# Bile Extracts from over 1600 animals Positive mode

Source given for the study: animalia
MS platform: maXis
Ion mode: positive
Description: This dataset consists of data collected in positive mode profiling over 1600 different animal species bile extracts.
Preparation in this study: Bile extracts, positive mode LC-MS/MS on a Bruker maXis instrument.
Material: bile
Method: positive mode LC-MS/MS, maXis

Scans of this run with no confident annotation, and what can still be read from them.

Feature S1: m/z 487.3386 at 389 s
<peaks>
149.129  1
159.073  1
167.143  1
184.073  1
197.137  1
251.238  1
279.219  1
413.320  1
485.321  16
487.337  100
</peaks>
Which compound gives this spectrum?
Best ion formula, uncertain: C28H48NaO5+. This ion alone may not settle the call.

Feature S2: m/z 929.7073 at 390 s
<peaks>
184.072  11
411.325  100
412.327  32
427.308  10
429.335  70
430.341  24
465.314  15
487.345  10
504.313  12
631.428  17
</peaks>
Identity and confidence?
Best ion formula, uncertain: C56H97O10+. A better scan would help confirm this.
Assigned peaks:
  411.325: C28H43O2+
  427.308: C24H43O6+
  429.335: C28H45O3+
  465.314: C34H41O+
  487.345: C30H47O5+

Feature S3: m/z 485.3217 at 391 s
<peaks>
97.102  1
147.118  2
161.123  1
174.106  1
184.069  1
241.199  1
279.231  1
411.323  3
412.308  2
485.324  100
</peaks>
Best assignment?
Losses from the precursor: C2H2O3 to 411.323. By mass alone: 147.118 C11H15+, 97.102 C7H13+.

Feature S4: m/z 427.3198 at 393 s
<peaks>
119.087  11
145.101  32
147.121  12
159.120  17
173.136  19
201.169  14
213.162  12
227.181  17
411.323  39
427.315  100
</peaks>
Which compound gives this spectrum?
By mass alone: 145.101 C11H13+.

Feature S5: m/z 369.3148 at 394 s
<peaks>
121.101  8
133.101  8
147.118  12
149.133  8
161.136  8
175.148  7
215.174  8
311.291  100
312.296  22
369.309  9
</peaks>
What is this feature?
Ion formula C26H41O+; adduct and structure open. A better scan would help confirm this. Some main peaks are unassigned, so the spectrum may be mixed.

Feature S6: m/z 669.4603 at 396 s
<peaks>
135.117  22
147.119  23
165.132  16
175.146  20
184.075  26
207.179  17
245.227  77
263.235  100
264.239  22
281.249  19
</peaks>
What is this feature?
By mass alone: 135.117 C10H15+.

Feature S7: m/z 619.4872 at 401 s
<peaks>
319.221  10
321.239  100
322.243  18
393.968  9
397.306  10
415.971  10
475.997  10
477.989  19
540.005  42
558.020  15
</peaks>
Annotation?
Ion formula C36H68NaO6+; adduct and structure open. Some main peaks are unassigned, so the spectrum may be mixed.

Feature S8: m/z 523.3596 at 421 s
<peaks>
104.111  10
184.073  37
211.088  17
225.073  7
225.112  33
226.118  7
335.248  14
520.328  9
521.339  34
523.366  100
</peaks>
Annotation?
Best ion formula, uncertain: C26H53NO7P+. What was isolated is the M+1 isotope of that ion.

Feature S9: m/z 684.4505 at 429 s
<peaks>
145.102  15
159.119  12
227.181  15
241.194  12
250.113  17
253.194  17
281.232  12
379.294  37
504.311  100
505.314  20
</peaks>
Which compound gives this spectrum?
By mass alone: 145.102 C11H13+.

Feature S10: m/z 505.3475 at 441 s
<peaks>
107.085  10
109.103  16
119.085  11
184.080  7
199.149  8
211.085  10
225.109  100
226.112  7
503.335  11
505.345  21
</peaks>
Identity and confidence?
By mass alone: 109.103 C8H13+. Ranked ion formulas (unconfirmed): C25H49N2O8+ (score 0.16, explains 92%).

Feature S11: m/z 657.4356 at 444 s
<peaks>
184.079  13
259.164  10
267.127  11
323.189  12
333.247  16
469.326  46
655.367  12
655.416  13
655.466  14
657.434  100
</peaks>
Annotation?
Ion formula C39H61O8+; adduct and structure open. A better scan would help confirm this.

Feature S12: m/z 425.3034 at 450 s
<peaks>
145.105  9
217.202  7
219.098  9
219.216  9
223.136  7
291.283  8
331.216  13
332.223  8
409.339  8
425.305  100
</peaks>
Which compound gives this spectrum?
Best ion formula, uncertain: C28H41O3+. A better scan would help confirm this.

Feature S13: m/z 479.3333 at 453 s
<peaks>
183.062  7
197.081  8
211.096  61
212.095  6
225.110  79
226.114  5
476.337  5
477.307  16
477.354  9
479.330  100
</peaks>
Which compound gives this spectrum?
Best ion formula, uncertain: C26H48NaO6+.
Assigned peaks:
  183.062: C7H12NaO4+
  197.081: C10H13O4+
  225.110: C10H18NaO4+
  479.330: C26H48NaO6+ (precursor)

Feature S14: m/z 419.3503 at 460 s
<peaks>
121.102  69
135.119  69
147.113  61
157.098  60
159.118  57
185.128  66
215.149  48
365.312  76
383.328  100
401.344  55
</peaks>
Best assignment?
Ion formula C27H47O3+; adduct and structure open. Some main peaks are unassigned, so the spectrum may be mixed.

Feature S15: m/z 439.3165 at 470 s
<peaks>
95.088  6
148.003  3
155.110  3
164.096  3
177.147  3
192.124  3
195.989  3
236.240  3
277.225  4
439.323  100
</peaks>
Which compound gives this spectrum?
Best ion formula, uncertain: C27H44NaO3+. This ion alone may not settle the call.

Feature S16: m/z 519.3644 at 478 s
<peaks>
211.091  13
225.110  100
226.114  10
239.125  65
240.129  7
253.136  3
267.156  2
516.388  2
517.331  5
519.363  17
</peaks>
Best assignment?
Best ion formula, uncertain: C29H52NaO6+.
Assigned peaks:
  239.125: C11H20NaO4+
  519.363: C29H52NaO6+ (precursor)

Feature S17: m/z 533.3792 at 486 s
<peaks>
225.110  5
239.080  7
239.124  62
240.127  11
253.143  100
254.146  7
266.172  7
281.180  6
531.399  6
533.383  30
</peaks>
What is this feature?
Best ion formula, uncertain: C30H54NaO6+. This ion alone may not settle the call.
Assigned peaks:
  225.110: C10H18NaO4+
  239.124: C11H20NaO4+
  533.383: C30H54NaO6+ (precursor)

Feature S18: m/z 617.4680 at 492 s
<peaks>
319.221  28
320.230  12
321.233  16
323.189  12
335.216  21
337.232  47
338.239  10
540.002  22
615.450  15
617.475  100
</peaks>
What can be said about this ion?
Best ion formula, uncertain: C36H66NaO6+. A better scan would help confirm this.

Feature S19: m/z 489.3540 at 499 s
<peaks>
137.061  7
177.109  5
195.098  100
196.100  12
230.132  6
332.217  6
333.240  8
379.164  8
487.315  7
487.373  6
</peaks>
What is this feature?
C28H50NaO5+; most likely C28H50O5 as [M+Na]+. No structure assigned. A better scan would help confirm this.
Assigned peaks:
  137.061: C8H9O2+
  195.098: C9H16NaO3+

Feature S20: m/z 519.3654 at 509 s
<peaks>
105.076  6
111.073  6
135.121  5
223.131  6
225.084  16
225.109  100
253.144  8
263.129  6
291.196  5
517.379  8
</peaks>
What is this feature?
C29H52NaO6+; most likely C29H52O6 as [M+Na]+. No structure assigned. A better scan would help confirm this.
Assigned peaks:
  223.131: C11H20NaO3+
  225.109: C10H18NaO4+
  253.144: C14H21O4+
  263.129: C15H19O4+
  291.196: C18H27O3+

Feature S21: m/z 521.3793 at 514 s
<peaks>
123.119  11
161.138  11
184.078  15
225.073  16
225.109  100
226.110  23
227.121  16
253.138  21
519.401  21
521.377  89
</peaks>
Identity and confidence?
By mass alone: 161.138 C6H17N4O+. Ranked ion formulas (unconfirmed): C26H53N2O8+ (score 0.08, explains 56%).

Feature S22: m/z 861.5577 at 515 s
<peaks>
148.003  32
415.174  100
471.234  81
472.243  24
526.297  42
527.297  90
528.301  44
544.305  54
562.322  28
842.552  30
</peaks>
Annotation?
Best ion formula, uncertain: C46H83KN2O8P+. This ion alone may not settle the call.

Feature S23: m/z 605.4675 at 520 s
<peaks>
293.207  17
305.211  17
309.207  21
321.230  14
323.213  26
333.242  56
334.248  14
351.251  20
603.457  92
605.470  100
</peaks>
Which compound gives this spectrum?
Best ion formula, uncertain: C35H66NaO6+. A better scan would help confirm this.

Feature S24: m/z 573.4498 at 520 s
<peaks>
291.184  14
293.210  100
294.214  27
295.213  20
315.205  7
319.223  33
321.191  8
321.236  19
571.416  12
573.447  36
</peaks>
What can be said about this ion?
Best ion formula, uncertain: C36H61O5+. This ion alone may not settle the call.

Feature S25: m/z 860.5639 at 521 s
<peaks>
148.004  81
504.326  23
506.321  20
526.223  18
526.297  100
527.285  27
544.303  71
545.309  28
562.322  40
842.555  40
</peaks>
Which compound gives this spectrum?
Best ion formula, uncertain: C45H83NO12P+. This ion alone may not settle the call.
Assigned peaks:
  504.326: C22H51NO9P+
  506.321: C25H49NO7P+
  544.303: C27H47NO8P+
  842.555: C45H81NO11P+ (loss of H2O)

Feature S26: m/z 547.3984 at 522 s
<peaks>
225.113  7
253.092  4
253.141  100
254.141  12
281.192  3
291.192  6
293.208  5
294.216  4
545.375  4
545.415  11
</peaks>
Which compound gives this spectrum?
C33H55O6+; most likely C33H54O6 as [M+H]+. No structure assigned. Likely class: Cinnamic acids and derivatives. A better scan would help confirm this.
Assigned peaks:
  225.113: C12H17O4+
  253.141: C14H21O4+
Structure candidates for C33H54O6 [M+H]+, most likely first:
  COC(=O)CCCCCCCCCCCCCCCCCCCCCOC(=O)C=Cc1ccc(O)c(OC)c1: 0.15
  COc1cc(C=CC(=O)OCCCCCCCCCCCCCCCCCCCCCCC(=O)O)ccc1O (in silico): 0.06
  other: 0.79

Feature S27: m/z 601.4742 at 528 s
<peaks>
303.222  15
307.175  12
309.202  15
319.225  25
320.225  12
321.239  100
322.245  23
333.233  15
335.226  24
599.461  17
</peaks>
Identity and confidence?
C36H66NaO5+; most likely C36H66O5 as [M+Na]+. No structure assigned. A better scan would help confirm this.
Assigned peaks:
  309.202: C16H30NaO4+
  321.239: C18H34NaO3+
Structure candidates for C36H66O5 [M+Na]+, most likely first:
  CCCCCCC(O)CC=CCCCCCCCC(=O)OC(=O)CCCCCCCC=CCC(O)CCCCCC: 0.18
  CCCCCCC(O)CC=CCCCCCCCC(=O)OC(CC=CCCCCCCCC(=O)O)CCCCCC: 0.08
  CCCCCCC(CC=CCCCCCCCC(=O)O)OC(CC=CCCCCCCCC(=O)O)CCCCCC: 0.05
  CCCCCC=CCC(CCCCCCCCC(=O)O)OC(CC=CCCCCC)CCCCCCCCC(=O)O: 0.04
  10-[(Z)-10-hydroxyoctadec-12-enoyl]oxyoctadec-12-enoic acid, CCCCCC=CCC(O)CCCCCCCCC(=O)OC(CC=CCCCCC)CCCCCCCCC(=O)O: 0.04
  other: 0.61

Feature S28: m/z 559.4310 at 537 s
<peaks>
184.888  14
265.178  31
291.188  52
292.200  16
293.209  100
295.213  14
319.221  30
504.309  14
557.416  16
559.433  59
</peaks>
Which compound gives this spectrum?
Best ion formula, uncertain: C33H60NaO5+. A better scan would help confirm this.

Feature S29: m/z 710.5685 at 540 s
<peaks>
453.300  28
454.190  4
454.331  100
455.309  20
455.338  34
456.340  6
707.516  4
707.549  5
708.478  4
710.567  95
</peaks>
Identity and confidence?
Best ion formula, uncertain: C43H77NNaO5+. This ion alone may not settle the call.
Assigned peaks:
  453.300: C27H42NaO4+
  454.331: C27H45NNaO3+
  710.567: C43H77NNaO5+ (precursor)

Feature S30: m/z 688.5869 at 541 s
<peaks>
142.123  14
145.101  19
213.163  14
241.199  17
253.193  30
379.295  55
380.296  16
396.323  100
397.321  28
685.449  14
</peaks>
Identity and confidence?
Best ion formula, uncertain: C43H78NO5+.
Assigned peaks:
  145.101: C11H13+
  213.163: C16H21+
  253.193: C19H25+

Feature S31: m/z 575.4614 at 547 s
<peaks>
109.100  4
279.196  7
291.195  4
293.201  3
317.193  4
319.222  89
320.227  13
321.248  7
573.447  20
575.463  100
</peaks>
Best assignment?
Best ion formula, uncertain: C36H63O5+. A better scan would help confirm this.

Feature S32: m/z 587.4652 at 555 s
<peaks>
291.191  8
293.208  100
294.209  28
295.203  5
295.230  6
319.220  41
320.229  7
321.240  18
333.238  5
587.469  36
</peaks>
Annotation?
C35H64NaO5+; most likely C35H64O5 as [M+Na]+. No structure assigned. A better scan would help confirm this.
Assigned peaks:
  291.191: C16H28NaO3+
  293.208: C16H30NaO3+
  333.238: C19H34NaO3+
  587.469: C35H64NaO5+ (precursor)

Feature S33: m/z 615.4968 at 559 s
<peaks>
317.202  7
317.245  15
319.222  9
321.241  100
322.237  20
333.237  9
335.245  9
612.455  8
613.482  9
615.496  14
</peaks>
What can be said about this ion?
C37H68NaO5+; most likely C37H68O5 as [M+Na]+. No structure assigned. Likely class: Fatty Acyls. A better scan would help confirm this.
Assigned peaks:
  319.222: C18H32NaO3+
  333.237: C19H34NaO3+
  615.496: C37H68NaO5+ (precursor)
Structure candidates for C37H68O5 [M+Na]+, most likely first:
  CCCCCCC(O)CC=CCCCCCCCC(=O)OC(CC=CCCCCCCCC(=O)OC)CCCCCC: 0.23
  17,18,19-trihydroxyheptatriaconta-7,28-diene-16,20-dione, CCCCCCC=CCCCCCCCC(=O)C(O)C(O)C(O)C(=O)CCCCCCCC=CCCCCCCCC: 0.03
  other: 0.74

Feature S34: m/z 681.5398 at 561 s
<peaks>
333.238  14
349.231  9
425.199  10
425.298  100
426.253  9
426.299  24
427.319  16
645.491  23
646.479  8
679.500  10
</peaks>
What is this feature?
Ranked ion formulas (unconfirmed): C39H73N2O7+ (score 0.08, explains 67%).
